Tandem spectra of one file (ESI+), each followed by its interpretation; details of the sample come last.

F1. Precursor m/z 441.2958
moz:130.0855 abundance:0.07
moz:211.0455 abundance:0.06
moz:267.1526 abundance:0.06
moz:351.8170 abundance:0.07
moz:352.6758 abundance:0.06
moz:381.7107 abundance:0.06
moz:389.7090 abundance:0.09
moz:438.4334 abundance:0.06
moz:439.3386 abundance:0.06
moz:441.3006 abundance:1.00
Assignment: Best ion formula, uncertain: C26H42NaO4+. This ion alone may not settle the call. Observed at 737 s.

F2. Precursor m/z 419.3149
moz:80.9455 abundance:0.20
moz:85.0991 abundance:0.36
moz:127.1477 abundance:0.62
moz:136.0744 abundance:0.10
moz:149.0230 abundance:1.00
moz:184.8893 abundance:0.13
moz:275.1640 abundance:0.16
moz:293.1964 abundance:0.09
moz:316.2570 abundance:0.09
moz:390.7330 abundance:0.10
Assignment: C26H43O4+; most likely C26H42O4 as [M+H]+. No structure assigned. Class: Benzene and substituted derivatives. (p = 0.82). Observed at 738 s.
Structure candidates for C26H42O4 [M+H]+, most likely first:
- Diisononyl phthalate, CC(C)CCCCCCOC(=O)c1ccccc1C(=O)OCCCCCCC(C)C, p=10%
- Bis(3,5,5-trimethylhexyl) phthalate, CC(CCOC(=O)c1ccccc1C(=O)OCCC(C)CC(C)(C)C)CC(C)(C)C, p=4%
- Di(2,6-dimethyl-4-heptyl) phthalate, CC(C)CC(CC(C)C)OC(=O)c1ccccc1C(=O)OC(CC(C)C)CC(C)C, p=3%
- Octyl decyl phthalate, CCCCCCCCCCOC(=O)c1ccccc1C(=O)OCCCCCCCC, p=3%
- Dinonyl phthalate, CCCCCCCCCOC(=O)c1ccccc1C(=O)OCCCCCCCCC, p=3%
- none of these, p=77%
Fragment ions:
- m/z 127.1477 C9H19+
- m/z 149.0230 C8H5O3+
- m/z 275.1640 C17H23O3+

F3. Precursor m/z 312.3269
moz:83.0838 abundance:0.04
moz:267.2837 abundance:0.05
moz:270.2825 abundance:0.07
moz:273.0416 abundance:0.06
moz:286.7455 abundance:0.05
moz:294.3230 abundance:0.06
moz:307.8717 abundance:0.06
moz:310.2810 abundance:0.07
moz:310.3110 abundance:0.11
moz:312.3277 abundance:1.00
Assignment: Best ion formula, uncertain: C20H42NO+. Observed at 745 s.

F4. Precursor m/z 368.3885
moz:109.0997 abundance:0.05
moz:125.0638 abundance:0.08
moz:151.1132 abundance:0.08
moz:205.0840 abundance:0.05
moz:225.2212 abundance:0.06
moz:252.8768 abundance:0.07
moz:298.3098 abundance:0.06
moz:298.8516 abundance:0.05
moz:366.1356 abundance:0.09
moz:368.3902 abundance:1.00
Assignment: Best ion formula, uncertain: C24H50NO+. A better scan would help confirm this. Observed at 747 s.

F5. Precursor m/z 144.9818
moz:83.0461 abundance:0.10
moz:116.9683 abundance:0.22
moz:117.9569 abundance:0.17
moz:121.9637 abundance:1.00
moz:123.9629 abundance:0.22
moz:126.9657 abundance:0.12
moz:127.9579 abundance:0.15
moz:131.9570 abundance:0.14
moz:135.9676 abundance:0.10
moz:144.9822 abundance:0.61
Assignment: Likely inorganic or metal-containing ion. (p = 0.80). Observed at 750 s.

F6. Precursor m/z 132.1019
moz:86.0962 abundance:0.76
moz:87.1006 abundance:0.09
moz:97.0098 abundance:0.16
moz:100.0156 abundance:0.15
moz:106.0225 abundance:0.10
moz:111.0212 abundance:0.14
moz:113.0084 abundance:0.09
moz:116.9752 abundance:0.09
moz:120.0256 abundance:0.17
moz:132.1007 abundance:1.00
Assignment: Composition C6H14NO2+; not identified further. A better scan would help confirm this. Observed at 751 s.

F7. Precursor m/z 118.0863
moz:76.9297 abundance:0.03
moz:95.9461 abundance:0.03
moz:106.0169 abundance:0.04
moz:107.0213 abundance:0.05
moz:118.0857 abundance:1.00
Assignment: Composition C5H12NO2+; not identified further. Observed at 768 s.

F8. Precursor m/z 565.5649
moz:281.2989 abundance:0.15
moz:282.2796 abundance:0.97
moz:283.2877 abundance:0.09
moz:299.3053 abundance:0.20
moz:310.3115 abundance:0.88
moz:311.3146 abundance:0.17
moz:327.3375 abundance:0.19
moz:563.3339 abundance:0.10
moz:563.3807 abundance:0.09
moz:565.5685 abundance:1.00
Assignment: [M+H]+ of C36H72N2O2; a weak lead is N-[2-(hexadecanoylamino)ethyl]octadecanamide, CCCCCCCCCCCCCCCCCC(=O)NCCNC(=O)CCCCCCCCCCCCCCC or something close to it. Class: Fatty Acyls. (p = 0.62). Observed at 777 s.
Structure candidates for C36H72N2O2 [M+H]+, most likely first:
- N-[2-(hexadecanoylamino)ethyl]octadecanamide, CCCCCCCCCCCCCCCCCC(=O)NCCNC(=O)CCCCCCCCCCCCCCC, p=62%
- none of these, p=38%
Fragment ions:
- m/z 282.2796 C18H36NO+
- m/z 299.3053 C18H39N2O+
- m/z 310.3115 C20H40NO+
- m/z 327.3375 C20H43N2O+
- m/z 565.5685 C36H73N2O2+ (precursor)

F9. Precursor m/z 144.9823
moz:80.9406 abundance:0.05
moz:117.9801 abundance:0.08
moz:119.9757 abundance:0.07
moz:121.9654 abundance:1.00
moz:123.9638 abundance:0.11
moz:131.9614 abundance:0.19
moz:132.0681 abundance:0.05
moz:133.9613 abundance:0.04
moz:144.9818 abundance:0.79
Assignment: Likely inorganic or metal-containing ion. (p = 0.80). Observed at 782 s.

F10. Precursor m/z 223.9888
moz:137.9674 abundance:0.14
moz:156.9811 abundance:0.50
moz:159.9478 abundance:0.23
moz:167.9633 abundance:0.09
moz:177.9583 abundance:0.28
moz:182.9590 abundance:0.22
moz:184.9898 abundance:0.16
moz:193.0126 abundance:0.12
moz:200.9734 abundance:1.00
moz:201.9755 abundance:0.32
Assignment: Likely inorganic or metal-containing ion. (p = 0.80). Observed at 786 s.

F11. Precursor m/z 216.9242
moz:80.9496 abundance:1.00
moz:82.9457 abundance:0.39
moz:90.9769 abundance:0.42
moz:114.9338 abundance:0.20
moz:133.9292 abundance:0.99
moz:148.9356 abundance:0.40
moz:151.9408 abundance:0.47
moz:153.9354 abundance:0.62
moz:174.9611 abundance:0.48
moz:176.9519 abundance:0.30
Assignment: Probably not a sample metabolite as such: salt cluster ion, C2O2ClF3Na3+. A better scan would help confirm this. (p = 0.95). Observed at 787 s.

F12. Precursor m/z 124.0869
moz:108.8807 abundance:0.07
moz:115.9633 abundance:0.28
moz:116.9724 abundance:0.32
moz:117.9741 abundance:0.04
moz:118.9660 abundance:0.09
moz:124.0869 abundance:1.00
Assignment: C6H10N3+; most likely C6H9N3 as [M+H]+. No structure assigned. Observed at 793 s.

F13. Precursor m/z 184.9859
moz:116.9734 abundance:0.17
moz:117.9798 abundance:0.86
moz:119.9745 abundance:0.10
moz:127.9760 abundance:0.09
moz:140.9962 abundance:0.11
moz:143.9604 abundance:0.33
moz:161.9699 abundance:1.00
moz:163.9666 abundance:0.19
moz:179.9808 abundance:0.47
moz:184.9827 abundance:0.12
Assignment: Likely inorganic or metal-containing ion. (p = 0.80). Observed at 796 s.

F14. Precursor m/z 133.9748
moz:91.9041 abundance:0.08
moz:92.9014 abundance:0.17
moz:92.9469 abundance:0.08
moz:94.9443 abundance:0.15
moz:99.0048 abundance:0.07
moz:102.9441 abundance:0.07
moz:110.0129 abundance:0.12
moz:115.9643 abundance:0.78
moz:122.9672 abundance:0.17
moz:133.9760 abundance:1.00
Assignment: Likely inorganic or metal-containing ion. A better scan would help confirm this. (p = 0.78). Observed at 797 s.

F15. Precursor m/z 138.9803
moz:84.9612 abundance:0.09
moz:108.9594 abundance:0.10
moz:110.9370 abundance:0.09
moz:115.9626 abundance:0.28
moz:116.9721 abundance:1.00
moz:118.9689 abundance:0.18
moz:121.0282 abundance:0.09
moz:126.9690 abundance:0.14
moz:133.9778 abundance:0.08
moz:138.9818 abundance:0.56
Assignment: Likely inorganic or metal-containing ion. (p = 0.80). Observed at 797 s.

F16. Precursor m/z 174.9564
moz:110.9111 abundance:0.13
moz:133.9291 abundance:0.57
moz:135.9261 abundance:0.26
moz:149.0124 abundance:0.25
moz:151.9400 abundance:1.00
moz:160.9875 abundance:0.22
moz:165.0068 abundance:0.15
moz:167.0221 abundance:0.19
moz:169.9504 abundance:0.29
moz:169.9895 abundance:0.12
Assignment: Likely inorganic or metal-containing ion. A better scan would help confirm this. (p = 0.78). Observed at 801 s.

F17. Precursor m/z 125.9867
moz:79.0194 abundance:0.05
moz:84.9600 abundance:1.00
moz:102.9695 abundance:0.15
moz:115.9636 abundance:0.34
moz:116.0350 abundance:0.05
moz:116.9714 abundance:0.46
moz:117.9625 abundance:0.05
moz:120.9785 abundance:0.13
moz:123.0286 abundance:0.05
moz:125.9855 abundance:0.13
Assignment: Likely inorganic or metal-containing ion. (p = 0.80). Observed at 801 s.

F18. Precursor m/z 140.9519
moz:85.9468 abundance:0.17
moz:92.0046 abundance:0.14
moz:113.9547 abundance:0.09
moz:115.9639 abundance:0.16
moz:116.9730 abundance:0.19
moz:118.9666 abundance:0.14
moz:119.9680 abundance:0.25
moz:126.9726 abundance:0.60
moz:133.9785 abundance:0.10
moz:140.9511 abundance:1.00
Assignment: Likely inorganic or metal-containing ion. A better scan would help confirm this. (p = 0.74). Observed at 801 s.

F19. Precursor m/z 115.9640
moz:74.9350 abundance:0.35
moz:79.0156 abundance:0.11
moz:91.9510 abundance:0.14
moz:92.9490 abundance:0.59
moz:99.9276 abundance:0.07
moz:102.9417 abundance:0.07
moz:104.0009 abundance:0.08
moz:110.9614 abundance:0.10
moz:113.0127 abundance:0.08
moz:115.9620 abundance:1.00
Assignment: Likely inorganic or metal-containing ion. (p = 0.80). Observed at 804 s.

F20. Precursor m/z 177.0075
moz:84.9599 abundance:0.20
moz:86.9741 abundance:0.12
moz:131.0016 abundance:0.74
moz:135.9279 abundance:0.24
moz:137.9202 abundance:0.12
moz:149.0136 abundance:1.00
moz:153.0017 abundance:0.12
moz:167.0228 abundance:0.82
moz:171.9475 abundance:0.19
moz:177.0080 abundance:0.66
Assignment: Likely metal adduct ion. A better scan would help confirm this. (p = 0.95). Observed at 805 s.

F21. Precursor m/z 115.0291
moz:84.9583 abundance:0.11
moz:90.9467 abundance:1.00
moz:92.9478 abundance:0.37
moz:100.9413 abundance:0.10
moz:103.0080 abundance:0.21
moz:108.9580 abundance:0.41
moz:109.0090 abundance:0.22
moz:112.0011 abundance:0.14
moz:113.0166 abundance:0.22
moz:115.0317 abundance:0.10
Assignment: Likely inorganic or metal-containing ion. (p = 0.80). Observed at 805 s.

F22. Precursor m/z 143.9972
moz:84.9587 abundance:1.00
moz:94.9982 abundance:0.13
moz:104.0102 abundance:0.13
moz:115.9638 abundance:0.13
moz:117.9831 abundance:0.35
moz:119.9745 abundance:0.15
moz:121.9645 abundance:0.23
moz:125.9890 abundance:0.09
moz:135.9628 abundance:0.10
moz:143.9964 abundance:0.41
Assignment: Likely inorganic or metal-containing ion. A better scan would help confirm this. (p = 0.78). Observed at 807 s.

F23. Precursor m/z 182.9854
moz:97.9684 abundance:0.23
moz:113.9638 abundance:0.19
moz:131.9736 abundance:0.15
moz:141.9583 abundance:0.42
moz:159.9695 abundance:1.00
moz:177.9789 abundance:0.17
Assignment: Likely inorganic or metal-containing ion. (p = 0.80). Observed at 810 s.

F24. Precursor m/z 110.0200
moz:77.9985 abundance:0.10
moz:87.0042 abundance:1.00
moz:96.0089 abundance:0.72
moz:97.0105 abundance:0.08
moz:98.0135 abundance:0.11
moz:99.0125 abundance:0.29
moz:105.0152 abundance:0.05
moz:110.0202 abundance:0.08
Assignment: Probably not a sample metabolite as such: magnesium adduct ion, MgC2H7O2Na+. A better scan would help confirm this. (p = 0.72). Observed at 810 s.

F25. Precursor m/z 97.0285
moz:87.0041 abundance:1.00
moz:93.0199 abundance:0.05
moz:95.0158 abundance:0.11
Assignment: Best ion formula, uncertain: C5H5O2+. A better scan would help confirm this. Much of the strong signal is not assigned to this ion. Observed at 810 s.

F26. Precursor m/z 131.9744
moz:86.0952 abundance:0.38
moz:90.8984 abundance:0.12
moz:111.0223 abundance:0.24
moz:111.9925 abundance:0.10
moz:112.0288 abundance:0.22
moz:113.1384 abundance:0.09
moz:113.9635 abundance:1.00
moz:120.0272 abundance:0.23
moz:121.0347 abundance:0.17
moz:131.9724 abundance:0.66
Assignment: Probably not a sample metabolite as such: iron adduct ion, FeC2H6NO2+. (p = 0.96). Observed at 812 s.

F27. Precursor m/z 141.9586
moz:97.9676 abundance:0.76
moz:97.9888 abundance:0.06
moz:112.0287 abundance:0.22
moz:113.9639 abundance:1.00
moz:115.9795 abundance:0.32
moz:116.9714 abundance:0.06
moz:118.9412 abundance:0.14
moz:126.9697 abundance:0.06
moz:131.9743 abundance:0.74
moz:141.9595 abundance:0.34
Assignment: Likely inorganic or metal-containing ion. (p = 0.80). Observed at 814 s.

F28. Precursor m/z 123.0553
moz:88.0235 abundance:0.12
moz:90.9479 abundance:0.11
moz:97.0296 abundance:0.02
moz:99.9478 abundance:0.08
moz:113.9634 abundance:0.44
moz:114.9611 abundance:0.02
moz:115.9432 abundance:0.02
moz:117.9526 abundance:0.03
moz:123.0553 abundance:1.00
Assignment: Best ion formula, uncertain: C6H7N2O+. Observed at 814 s.

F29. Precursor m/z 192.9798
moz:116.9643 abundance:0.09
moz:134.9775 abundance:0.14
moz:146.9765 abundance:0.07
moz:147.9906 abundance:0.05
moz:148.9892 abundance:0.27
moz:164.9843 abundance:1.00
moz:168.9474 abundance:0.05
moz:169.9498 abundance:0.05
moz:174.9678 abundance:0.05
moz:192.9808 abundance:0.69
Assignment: Likely inorganic or metal-containing ion. A better scan would help confirm this. (p = 0.78). Observed at 817 s.

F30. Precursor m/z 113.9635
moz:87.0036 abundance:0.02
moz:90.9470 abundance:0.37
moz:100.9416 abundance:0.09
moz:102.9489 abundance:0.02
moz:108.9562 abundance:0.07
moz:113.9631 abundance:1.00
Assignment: Likely inorganic or metal-containing ion. (p = 0.80). Observed at 817 s.

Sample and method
Organism: Mus musculus
Acquired on: maXis
Title: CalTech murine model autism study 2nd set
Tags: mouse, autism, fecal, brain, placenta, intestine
